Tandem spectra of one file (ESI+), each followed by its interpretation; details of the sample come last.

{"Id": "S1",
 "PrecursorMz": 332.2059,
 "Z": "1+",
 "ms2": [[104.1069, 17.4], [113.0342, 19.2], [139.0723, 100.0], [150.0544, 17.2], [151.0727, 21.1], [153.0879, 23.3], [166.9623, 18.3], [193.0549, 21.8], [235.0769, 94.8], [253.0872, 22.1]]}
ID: Ion formula probably C16H30NO6+. A better scan would help confirm this. Some main peaks are unassigned, so the spectrum may be mixed. Elutes at 15 s.

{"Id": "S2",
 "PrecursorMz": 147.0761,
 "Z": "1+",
 "ms2": [[69.0334, 9.5, "C4H5O+"], [84.0442, 100.0, "C4H6NO+"], [84.0805, 28.1], [85.0282, 6.3, "C4H5O2+"], [87.0438, 12.2, "C4H7O2+"], [101.0707, 4.1, "C4H9N2O+"], [102.0547, 20.0, "C4H8NO2+"], [103.0386, 4.0, "C4H7O3+"], [130.0495, 63.9, "C5H8NO3+"], [130.0859, 13.0]]}
ID: [M+H]+ of C5H10N2O3, probably Glutamine, NC(=O)CCC(N)C(=O)O. Likely class: Carboxylic acids and derivatives. Elutes at 16 s.
Candidates for C5H10N2O3 [M+H]+, with the chance of each: Glutamine, NC(=O)CCC(N)C(=O)O (88%); something else (12%)

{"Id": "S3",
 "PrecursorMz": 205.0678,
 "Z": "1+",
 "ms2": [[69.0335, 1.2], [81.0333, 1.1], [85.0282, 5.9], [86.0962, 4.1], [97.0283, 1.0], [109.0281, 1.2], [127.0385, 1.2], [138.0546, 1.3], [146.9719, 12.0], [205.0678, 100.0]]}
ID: Low-mass fragments fit 138.0546 C7H8NO2+, 81.0333 C5H5O+, 69.0335 C4H5O+. Formula: undetermined. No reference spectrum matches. Elutes at 15 s.

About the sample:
Species: Alternaria
Instrument: Q Exactive
Preparation in this study: 3 weeks solid Cheerios culture, ethyl acetate extraction, resuspended in 9:1 methanol-water with sulfadimethoxine; Vanquish C18 (Kinetex) reverse phase, Q Exactive Plus, positive ESI.
Study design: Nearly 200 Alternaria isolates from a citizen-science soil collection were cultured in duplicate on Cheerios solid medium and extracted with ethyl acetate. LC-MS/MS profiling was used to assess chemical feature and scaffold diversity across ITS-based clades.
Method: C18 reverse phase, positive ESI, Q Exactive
Extract: ethyl acetate
Material: fungal culture extract
Time: 3 weeks
Data set: Chemical and Genetic Fungal Diversity
